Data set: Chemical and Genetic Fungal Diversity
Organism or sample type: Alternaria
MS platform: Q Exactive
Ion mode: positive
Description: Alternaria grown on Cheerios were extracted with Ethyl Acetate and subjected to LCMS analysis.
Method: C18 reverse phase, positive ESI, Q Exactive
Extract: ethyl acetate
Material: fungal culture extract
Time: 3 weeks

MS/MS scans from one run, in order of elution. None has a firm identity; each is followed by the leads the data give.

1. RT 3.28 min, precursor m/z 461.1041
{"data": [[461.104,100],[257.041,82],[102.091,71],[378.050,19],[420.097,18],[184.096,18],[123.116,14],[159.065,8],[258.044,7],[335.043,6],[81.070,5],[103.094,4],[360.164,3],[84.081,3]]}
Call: Fragments with one fitting formula: 159.065 C7H11O4+, 123.116 C9H15+, 102.091 C5H12NO+, 81.070 C6H9+.

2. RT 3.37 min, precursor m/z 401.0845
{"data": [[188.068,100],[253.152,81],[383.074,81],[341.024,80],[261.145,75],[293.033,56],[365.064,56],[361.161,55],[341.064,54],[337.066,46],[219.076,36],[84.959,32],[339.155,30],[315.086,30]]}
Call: Neutral losses: H2O to 383.074, 2 H2O to 365.064, C2H4O2 to 341.064, C3H2O3 to 315.086.

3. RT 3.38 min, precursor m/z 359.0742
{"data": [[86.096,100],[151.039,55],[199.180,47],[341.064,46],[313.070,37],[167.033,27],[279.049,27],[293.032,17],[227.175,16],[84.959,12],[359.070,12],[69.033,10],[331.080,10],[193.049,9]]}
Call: Neutral losses: H2O to 341.064, CO to 331.080, CH2O2 to 313.070. Fragments with one fitting formula: 86.096 C5H12N+, 69.033 C4H5O+. Possible markers: 86.096 (leucine or isoleucine immonium).

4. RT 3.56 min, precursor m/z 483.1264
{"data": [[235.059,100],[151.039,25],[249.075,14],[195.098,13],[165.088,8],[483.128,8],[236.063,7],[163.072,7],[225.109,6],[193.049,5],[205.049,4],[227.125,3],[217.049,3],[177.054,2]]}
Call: Candidate ion formulas, none certain: C24H20N4NaO6+ 0.14.

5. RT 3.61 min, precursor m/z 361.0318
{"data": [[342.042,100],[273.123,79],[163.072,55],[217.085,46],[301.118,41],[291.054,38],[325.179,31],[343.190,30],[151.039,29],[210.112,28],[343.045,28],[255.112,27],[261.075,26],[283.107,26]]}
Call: Not annotated.

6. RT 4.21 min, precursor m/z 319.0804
{"data": [[272.091,100],[213.054,78,"C13H9O3+ (loss of C3H6O4)"],[269.044,64,"C15H9O5+ (loss of CH6O2)"],[245.044,49,"C13H9O5+ (loss of C3H6O2)"],[274.078,29],[273.095,20],[277.069,18,"C14H13O6+ (loss of C2H2O)"],[273.074,12,"C15H13O5+ (loss of CH2O2)"],[282.076,10],[319.082,10,"C16H15O7+ precursor"],[290.090,10],[300.087,9],[287.054,9,"C15H11O6+ (loss of CH4O)"],[259.059,9,"C14H11O5+ (loss of C2H4O2)"]]}
Call: C16H15O7+; most likely C16H14O7 as [M+H]+. No structure assigned.
Possible structures for C16H14O7 [M+H]+ (probability): COC(=O)C1c2c(oc3cc(CO)cc(O)c3c2=O)C=CC1O (0.04); Globosuxanthone E, COC(=O)C1(O)c2c(oc3cccc(O)c3c2=O)C=C(C)C1O (0.03); Isofusidienol D, COC(=O)C1=COCCc2oc3cc(CO)cc(O)c3c(=O)c21 (0.03); other (0.90)

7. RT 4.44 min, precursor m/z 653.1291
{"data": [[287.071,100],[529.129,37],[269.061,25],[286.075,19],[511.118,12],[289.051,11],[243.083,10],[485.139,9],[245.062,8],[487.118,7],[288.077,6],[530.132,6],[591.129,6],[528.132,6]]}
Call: Candidate ion formulas, none certain: C20H31N4NaO17P+ 0.57. The first would be C20H31N4O17P as [M+Na]+. Assuming C20H31N4NaO17P+: main product ions: 591.129 C19H29N4NaO14P+, 243.083 C9H16NaO6+.

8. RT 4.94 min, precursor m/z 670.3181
{"data": [[670.319,100,"C35H45N5NaO7+ precursor"],[523.251,78,"C26H36N4NaO6+ (loss of C9H9NO)"],[426.199,26],[337.158,25,"C25H21O+"],[380.193,24],[524.254,12],[325.158,10,"C24H21O+"],[327.130,9],[293.132,9,"C23H17+"],[261.106,8,"C8H15N5O5+•"],[607.301,6],[338.160,5],[334.173,4,"C15H25N3NaO4+"],[481.241,4,"C24H34N4NaO5+ (loss of C11H11NO2)"]]}
Call: Tentative composition C35H45N5NaO7+.

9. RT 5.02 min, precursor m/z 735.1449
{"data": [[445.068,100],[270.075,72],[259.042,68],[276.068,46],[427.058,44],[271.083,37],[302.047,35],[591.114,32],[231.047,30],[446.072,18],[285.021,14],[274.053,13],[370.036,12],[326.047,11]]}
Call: Candidate ion formulas, none certain: C29H36ClN2O16S+ 0.11.

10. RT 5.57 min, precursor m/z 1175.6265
{"data": [[588.316,100],[245.128,60,"C14H17N2O2+"],[217.133,49,"C13H17N2O+"],[560.321,29],[169.133,27,"C9H17N2O+"],[392.196,26,"C23H26N3O3+"],[589.319,16],[197.128,10,"C10H17N2O2+"],[120.080,9,"C8H10N+"],[489.248,9],[441.249,5],[561.324,4],[246.131,4],[364.201,4,"C22H26N3O2+"]]}
Call: Tentative composition C66H83N10O10+.

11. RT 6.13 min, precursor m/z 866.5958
{"data": [[294.278,100,"C19H36NO+"],[555.315,75,"C29H47O10+"],[70.065,67,"C4H8N+"],[86.060,48,"C4H8NO+"],[169.133,48],[359.195,41],[331.201,30],[197.128,24],[527.321,23,"C28H47O9+"],[556.319,15],[312.289,15,"C19H38NO2+"],[295.282,11],[95.085,11,"C7H11+"],[116.070,10,"C5H10NO2+"]]}
Call: C48H84NO12+; most likely C24H40O6 as [2M+NH4]+. No structure assigned. This ion alone may not settle the call.

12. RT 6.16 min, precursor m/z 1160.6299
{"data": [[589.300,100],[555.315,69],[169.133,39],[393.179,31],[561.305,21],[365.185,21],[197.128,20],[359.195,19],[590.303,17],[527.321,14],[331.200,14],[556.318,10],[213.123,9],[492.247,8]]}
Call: Fragments with one fitting formula: 169.133 C9H17N2O+.

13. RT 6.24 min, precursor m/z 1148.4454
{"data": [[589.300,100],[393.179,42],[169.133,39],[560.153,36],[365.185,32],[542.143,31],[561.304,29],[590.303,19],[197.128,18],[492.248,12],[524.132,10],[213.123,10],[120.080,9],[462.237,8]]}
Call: Fragments with one fitting formula: 169.133 C9H17N2O+, 120.080 C8H10N+.

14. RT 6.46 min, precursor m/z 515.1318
{"data": [[515.132,100,"C29H23O9+ precursor"],[200.164,23],[473.122,17,"C27H21O8+ (loss of C2H2O)"],[186.149,14],[151.039,13,"C8H7O3+"],[155.010,13],[427.116,12,"C26H19O6+ (loss of C3H4O3)"],[179.010,11],[248.063,9],[496.276,9],[413.100,9,"C25H17O6+ (loss of C4H6O3)"],[455.111,8,"C27H19O7+ (loss of C2H4O2)"],[247.059,8,"C13H11O5+"],[81.070,8,"C6H9+"]]}
Call: Tentative composition C29H23O9+. This scan alone may not settle the call.

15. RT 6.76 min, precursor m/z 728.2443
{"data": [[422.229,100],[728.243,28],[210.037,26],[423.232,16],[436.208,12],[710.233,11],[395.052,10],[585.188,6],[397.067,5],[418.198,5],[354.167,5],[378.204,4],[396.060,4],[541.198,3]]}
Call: Neutral losses: H2O to 710.233. Candidate ion formulas, none certain: C32H40F2N3O14+ 0.64. The first would be C32H39F2N3O14 as [M+H]+. Assuming C32H40F2N3O14+: assigned ions: 710.233 C32H38F2N3O13+, 354.167 C13H25FN3O7+.

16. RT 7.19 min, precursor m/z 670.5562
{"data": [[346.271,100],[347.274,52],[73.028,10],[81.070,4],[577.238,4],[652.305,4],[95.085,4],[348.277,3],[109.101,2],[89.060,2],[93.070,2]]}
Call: Tentative composition C40H74N2NaO4+. What was isolated is the M+1 isotope of that ion.

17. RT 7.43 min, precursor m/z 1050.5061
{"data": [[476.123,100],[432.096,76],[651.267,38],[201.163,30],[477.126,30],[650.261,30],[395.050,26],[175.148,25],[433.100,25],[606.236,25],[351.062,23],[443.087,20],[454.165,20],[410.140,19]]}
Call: Unknown.

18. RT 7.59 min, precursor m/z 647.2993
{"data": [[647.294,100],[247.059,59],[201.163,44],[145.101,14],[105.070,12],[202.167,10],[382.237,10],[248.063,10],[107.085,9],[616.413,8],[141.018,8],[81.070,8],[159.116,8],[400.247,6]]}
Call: Fragments with one fitting formula: 159.116 C12H15+, 145.101 C11H13+, 141.018 C6H5O4+, 107.085 C8H11+, 105.070 C8H9+, 81.070 C6H9+.

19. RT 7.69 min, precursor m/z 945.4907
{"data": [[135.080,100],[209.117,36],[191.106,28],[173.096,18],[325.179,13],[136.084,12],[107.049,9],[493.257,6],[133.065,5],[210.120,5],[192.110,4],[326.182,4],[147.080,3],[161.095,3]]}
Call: Tentative composition C57H70NO11+. What was isolated is the M+1 isotope of that ion.

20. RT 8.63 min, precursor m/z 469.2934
{"data": [[161.059,100,"C10H9O2+"],[469.292,62,"C29H41O5+ precursor"],[207.065,10,"C11H11O4+"],[69.070,10,"C5H9+"],[191.070,9,"C11H11O3+"],[81.070,8,"C6H9+"],[95.085,8,"C7H11+"],[162.063,6],[67.054,5,"C5H7+"],[83.085,5,"C6H11+"],[368.351,5],[55.054,5,"C4H7+"],[109.101,4,"C8H13+"],[151.038,4]]}
Call: Tentative composition C29H41O5+.

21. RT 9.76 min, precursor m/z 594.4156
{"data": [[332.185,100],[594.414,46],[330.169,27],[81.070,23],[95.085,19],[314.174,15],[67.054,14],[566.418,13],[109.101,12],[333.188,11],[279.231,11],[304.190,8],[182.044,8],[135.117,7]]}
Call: Fragments with one fitting formula: 135.117 C10H15+, 109.101 C8H13+, 95.085 C7H11+, 81.070 C6H9+, 67.054 C5H7+. Candidate ion formulas, none certain: C37H56NO5+ 0.49.
